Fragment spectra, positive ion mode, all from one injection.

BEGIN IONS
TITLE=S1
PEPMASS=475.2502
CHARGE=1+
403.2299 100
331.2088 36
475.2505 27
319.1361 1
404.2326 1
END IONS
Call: Tentative composition C21H40NaO10+. Confidence 0.56. Elutes at 698 s.
Chance of each structure for C21H40O10 [M+Na]+: CCCCCC(=O)OCCOCCOCCOCCOCCOCCOCCC(=O)O: 10%; C=CC(=O)OCCOCCOCCOCCOCCOCCOCCOCCOCC: 4%; something else: 86%
Peaks: 331.2088 C15H32NaO6+; 403.2299 C18H36NaO8+ (C3H4O2 lost); 475.2505 C21H40NaO10+ precursor

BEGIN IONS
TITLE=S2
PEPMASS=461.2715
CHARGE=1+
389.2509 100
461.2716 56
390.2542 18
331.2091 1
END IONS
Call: Ion C21H42NaO9+, likely [M+Na]+ of C21H42O9; structure open. Confidence 0.78. Elutes at 700 s.
Chance of each structure for C21H42O9 [M+Na]+: CC(O)COC(C)COC(C)COC(C)COC(C)COC(C)COCCC(=O)O: 24%; CC(O)COC(C)COC(C)COC(C)COC(C)COC(C)COC(C)C(=O)O (in silico): 11%; something else: 65%
Peaks: 389.2509 C18H38NaO7+ (C3H4O2 lost); 461.2716 C21H42NaO9+ precursor

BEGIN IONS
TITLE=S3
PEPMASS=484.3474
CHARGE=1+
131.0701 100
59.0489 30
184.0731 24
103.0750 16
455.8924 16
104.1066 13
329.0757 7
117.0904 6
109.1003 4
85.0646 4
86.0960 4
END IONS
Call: Ion C23H50NO9+, likely [M+NH4]+ of C23H46O9; structure open. Confidence 0.89. Elutes at 704 s.
Peaks: 59.0489 C3H7O+; 85.0646 C5H9O+; 103.0750 C5H11O2+; 109.1003 C8H13+; 117.0904 C6H13O2+; 131.0701 C6H11O3+; 184.0731 C9H12O4+•

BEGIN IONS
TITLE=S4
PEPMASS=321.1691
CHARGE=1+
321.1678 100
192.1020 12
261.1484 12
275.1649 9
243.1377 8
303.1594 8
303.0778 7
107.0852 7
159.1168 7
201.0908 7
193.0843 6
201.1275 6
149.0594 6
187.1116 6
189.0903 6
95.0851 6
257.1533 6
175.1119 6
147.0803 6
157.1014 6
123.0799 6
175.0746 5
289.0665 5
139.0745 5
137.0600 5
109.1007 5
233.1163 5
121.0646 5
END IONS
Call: The ion is C18H25O5+. Confidence 0.99. Elutes at 712 s.
Peaks: 95.0851 C7H11+; 107.0852 C8H11+; 109.1007 C8H13+; 121.0646 C8H9O+; 123.0799 C8H11O+; 137.0600 C8H9O2+; 139.0745 C8H11O2+; 147.0803 C10H11O+; 149.0594 C9H9O2+; 157.1014 C12H13+; 159.1168 C12H15+; 175.0746 C11H11O2+; 175.1119 C12H15O+; 187.1116 C13H15O+; 189.0903 C12H13O2+; 201.0908 C13H13O2+; 201.1275 C14H17O+; 233.1163 C14H17O3+ (C4H8O2 lost); 243.1377 C16H19O2+ (C2H6O3 lost); 257.1533 C17H21O2+ (CH2O2 + H2O lost); 261.1484 C16H21O3+ (C2H4O2 lost); 321.1678 C18H25O5+ precursor

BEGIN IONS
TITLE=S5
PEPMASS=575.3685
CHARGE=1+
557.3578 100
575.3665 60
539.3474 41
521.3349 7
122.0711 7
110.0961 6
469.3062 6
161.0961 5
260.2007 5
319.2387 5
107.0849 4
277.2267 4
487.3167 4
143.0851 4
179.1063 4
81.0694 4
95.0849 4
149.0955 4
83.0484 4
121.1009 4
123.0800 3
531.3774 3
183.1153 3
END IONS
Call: Tentative composition C32H51N2O7+. Confidence 0.63. Elutes at 717 s.
Peaks: 107.0849 C8H11+; 110.0961 C7H12N+; 161.0961 C11H13O+; 260.2007 C17H26NO+; 469.3062 C28H41N2O4+; 521.3349 C32H45N2O4+ (3 H2O lost); 539.3474 C32H47N2O5+ (2 H2O lost); 557.3578 C32H49N2O6+ (H2O lost); 575.3665 C32H51N2O7+ precursor

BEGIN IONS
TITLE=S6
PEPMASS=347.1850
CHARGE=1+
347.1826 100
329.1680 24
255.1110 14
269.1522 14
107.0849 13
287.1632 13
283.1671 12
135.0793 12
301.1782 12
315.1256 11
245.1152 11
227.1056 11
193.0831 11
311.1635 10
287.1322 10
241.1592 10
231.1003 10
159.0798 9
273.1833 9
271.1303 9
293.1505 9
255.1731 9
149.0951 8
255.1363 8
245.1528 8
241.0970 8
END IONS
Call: The ion is C20H27O5+. Confidence 0.97. Elutes at 720 s.
Peaks: 107.0849 C8H11+; 135.0793 C9H11O+; 149.0951 C10H13O+; 159.0798 C11H11O+; 227.1056 C15H15O2+; 231.1003 C14H15O3+; 245.1528 C16H21O2+; 255.1731 C18H23O+ (C2H4O4 lost); 269.1522 C18H21O2+ (C2H6O3 lost); 273.1833 C18H25O2+ (C2H2O3 lost); 287.1632 C18H23O3+ (C2H4O2 lost); 301.1782 C19H25O3+ (CH2O2 lost); 311.1635 C20H23O3+ (2 H2O lost); 347.1826 C20H27O5+ precursor

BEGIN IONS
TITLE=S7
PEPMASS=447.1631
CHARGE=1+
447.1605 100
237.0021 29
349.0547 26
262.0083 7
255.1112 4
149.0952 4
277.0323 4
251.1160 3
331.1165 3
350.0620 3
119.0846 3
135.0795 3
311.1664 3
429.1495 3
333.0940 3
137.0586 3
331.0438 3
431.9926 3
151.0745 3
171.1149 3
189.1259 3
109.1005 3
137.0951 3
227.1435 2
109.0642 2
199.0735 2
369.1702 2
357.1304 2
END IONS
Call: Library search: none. No confident formula. By mass alone: 149.0952 C10H13O+, 109.1005 C8H13+, 109.0642 C7H9O+. Elutes at 720 s.

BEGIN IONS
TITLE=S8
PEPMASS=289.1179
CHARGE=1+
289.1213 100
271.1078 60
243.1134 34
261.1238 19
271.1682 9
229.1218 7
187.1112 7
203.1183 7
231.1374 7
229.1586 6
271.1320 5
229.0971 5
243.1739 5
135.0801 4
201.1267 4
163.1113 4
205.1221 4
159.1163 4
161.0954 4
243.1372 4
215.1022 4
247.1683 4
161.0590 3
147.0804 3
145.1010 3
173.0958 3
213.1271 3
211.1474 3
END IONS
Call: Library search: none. No confident formula. Neutral losses: H2O to 271.1078, CO to 261.1238, CH2O2 to 243.1134, C3H2O3 to 203.1183. By mass alone: 163.1113 C11H15O+, 159.1163 C12H15+, 145.1010 C11H13+, 135.0801 C9H11O+. Elutes at 726 s.

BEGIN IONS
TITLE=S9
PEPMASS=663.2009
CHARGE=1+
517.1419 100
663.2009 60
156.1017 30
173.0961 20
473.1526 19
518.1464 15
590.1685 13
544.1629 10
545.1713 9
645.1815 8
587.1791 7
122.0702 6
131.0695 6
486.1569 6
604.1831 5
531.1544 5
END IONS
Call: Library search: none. No confident formula. Neutral losses: C6H10O4 to 517.1419. By mass alone: 156.1017 C8H14NO2+, 131.0695 C6H11O3+. Elutes at 729 s.

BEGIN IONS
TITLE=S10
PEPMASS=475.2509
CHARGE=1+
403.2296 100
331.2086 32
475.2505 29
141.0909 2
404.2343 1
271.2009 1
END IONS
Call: Tentative composition C21H40NaO10+. Confidence 0.56. Elutes at 744 s.
Chance of each structure for C21H40O10 [M+Na]+: CCCCCC(=O)OCCOCCOCCOCCOCCOCCOCCC(=O)O: 10%; C=CC(=O)OCCOCCOCCOCCOCCOCCOCCOCCOCC: 4%; something else: 86%
Peaks: 331.2086 C15H32NaO6+; 403.2296 C18H36NaO8+ (C3H4O2 lost); 475.2505 C21H40NaO10+ precursor

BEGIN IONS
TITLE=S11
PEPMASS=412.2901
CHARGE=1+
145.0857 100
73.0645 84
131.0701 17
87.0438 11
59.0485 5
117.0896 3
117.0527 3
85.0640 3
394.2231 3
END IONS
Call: Tentative composition C19H42NO8+. Confidence 0.81. Elutes at 748 s.
Peaks: 59.0485 C3H7O+; 73.0645 C4H9O+; 87.0438 C4H7O2+; 131.0701 C6H11O3+; 145.0857 C7H13O3+

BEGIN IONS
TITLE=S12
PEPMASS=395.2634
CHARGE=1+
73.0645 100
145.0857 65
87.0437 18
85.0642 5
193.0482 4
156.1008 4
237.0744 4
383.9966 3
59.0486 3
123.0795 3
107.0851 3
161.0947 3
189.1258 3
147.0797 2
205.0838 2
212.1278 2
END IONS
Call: Tentative composition C19H39O8+. Confidence 0.55. Elutes at 753 s.
Peaks: 73.0645 C4H9O+; 85.0642 C5H9O+; 87.0437 C4H7O2+; 145.0857 C7H13O3+

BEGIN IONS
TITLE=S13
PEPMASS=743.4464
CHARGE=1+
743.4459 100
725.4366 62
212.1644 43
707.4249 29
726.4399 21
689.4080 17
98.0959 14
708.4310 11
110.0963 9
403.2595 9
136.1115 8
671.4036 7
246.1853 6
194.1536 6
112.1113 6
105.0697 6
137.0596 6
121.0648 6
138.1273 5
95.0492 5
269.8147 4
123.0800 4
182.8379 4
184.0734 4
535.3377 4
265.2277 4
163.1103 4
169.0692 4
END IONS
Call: Tentative composition C41H63N2O10+. Confidence 0.51. Elutes at 753 s.
Peaks: 95.0492 C6H7O+; 98.0959 C6H12N+; 105.0697 C8H9+; 110.0963 C7H12N+; 112.1113 C7H14N+; 121.0648 C8H9O+; 123.0800 C8H11O+; 136.1115 C9H14N+; 137.0596 C8H9O2+; 138.1273 C9H16N+; 194.1536 C12H20NO+; 212.1644 C12H22NO2+; 246.1853 C16H24NO+; 265.2277 C16H29N2O+; 535.3377 C29H47N2O7+; 671.4036 C41H55N2O6+ (H8O4 lost); 707.4249 C41H59N2O8+ (2 H2O lost); 725.4366 C41H61N2O9+ (H2O lost); 743.4459 C41H63N2O10+ precursor

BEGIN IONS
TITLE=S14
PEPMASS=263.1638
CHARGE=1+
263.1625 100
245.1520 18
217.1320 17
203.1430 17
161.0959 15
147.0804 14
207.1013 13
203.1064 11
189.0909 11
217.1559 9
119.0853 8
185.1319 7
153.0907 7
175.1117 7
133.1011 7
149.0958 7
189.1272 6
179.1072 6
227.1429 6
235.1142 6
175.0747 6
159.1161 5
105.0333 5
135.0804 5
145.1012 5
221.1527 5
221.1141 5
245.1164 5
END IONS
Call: Ion C16H23O3+, likely [M+H]+ of C16H22O3; structure open. Confidence 0.75. Elutes at 754 s.
Peaks: 105.0333 C7H5O+; 119.0853 C9H11+; 133.1011 C10H13+; 135.0804 C9H11O+; 145.1012 C11H13+; 147.0804 C10H11O+; 149.0958 C10H13O+; 153.0907 C9H13O2+; 159.1161 C12H15+; 161.0959 C11H13O+; 175.0747 C11H11O2+ (C5H12O lost); 175.1117 C12H15O+ (C4H8O2 lost); 179.1072 C11H15O2+ (C5H8O lost); 185.1319 C14H17+ (C2H6O3 lost); 189.0909 C12H13O2+ (C4H10O lost); 189.1272 C13H17O+ (C3H6O2 lost); 203.1064 C13H15O2+ (C3H8O lost); 203.1430 C14H19O+ (C2H4O2 lost); 207.1013 C12H15O3+ (C4H8 lost); 221.1527 C14H21O2+ (C2H2O lost); 227.1429 C16H19O+ (2 H2O lost); 245.1520 C16H21O2+ (H2O lost); 263.1625 C16H23O3+ precursor

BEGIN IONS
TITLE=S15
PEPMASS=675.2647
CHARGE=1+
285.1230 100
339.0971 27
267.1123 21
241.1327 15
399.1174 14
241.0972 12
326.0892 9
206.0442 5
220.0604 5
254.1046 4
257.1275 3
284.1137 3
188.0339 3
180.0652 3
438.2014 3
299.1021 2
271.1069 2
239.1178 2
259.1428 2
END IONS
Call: Ion C35H39N4O10+, likely [M+H]+ of C35H38N4O10; structure open. Confidence 0.83. Elutes at 759 s.
Peaks: 206.0442 C10H8NO4+; 220.0604 C11H10NO4+; 241.0972 C14H13N2O2+; 241.1327 C15H17N2O+; 267.1123 C16H15N2O2+; 285.1230 C16H17N2O3+; 339.0971 C18H15N2O5+; 399.1174 C20H19N2O7+

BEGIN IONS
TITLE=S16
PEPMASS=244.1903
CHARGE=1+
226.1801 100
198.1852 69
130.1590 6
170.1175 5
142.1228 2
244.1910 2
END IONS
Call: Tentatively 5-(dibutylamino)-5-oxopentanoic acid, CCCCN(CCCC)C(=O)CCCC(=O)O (C13H25NO3, [M+H]+). Confidence 0.52. Elutes at 761 s.
Chance of each structure for C13H25NO3 [M+H]+: 5-(dibutylamino)-5-oxopentanoic acid, CCCCN(CCCC)C(=O)CCCC(=O)O: 52%; 5-[bis(2-methylpropyl)amino]-5-oxopentanoic acid, CC(C)CN(CC(C)C)C(=O)CCCC(=O)O: 5%; something else: 43%
Peaks: 130.1590 C8H20N+; 170.1175 C9H16NO2+ (C4H10O lost); 198.1852 C12H24NO+ (CH2O2 lost); 226.1801 C13H24NO2+ (H2O lost); 244.1910 C13H26NO3+ precursor

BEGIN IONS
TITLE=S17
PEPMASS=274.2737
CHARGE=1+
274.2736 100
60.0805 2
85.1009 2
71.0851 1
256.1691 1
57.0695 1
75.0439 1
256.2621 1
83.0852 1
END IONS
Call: [M]+ of C16H36NO2; a weak lead is (3-decoxy-2-hydroxypropyl)-trimethylazanium, CCCCCCCCCCOCC(O)C[N+](C)(C)C or something close to it. Confidence 0.52. Elutes at 762 s.
Chance of each structure for C16H36NO2 [M]+: (3-decoxy-2-hydroxypropyl)-trimethylazanium, CCCCCCCCCCOCC(O)C[N+](C)(C)C: 52%; something else: 48%
Peaks: 57.0695 C4H9+; 60.0805 C3H10N+; 71.0851 C5H11+; 75.0439 C3H7O2+; 83.0852 C6H11+; 85.1009 C6H13+; 256.2621 C16H34NO+ (H2O lost); 274.2736 C16H36NO2+ precursor

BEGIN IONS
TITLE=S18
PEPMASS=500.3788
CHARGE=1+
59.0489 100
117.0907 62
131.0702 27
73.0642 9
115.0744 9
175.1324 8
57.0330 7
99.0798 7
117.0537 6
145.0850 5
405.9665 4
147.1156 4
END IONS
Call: Likely PPG (8), CC(O)COC(C)COC(C)COC(C)COC(C)COC(C)COC(C)COC(C)CO (C24H50O9, [M+NH4]+). Confidence 0.75. Elutes at 764 s.
Chance of each structure for C24H50O9 [M+NH4]+: PPG (8), CC(O)COC(C)COC(C)COC(C)COC(C)COC(C)COC(C)COC(C)CO: 75%; CC(O)COCC(C)OC(C)(C)OC(C)COCC(C)OC(C)(C)OC(C)COCC(C)O: 5%; something else: 20%
Peaks: 57.0330 C3H5O+; 59.0489 C3H7O+; 73.0642 C4H9O+; 99.0798 C6H11O+; 115.0744 C6H11O2+; 117.0537 C5H9O3+; 117.0907 C6H13O2+; 131.0702 C6H11O3+; 145.0850 C7H13O3+; 147.1156 C11H15+; 175.1324 C9H19O3+

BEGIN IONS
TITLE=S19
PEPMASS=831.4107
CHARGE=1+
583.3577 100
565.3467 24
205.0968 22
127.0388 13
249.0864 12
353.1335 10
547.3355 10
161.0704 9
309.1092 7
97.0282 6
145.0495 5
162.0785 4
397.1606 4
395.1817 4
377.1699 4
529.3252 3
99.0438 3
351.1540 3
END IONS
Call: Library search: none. No confident formula. By mass alone: 127.0388 C6H7O3+, 97.0282 C5H5O2+. Elutes at 767 s.

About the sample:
Source given for the study: environmental samples
Acquired on: Q Exactive
Preparation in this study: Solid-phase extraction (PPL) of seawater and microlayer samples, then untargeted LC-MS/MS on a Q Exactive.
Setting: seaspray mesocosm
Material: dissolved organic matter
Extract: solid-phase extraction (PPL)
Title: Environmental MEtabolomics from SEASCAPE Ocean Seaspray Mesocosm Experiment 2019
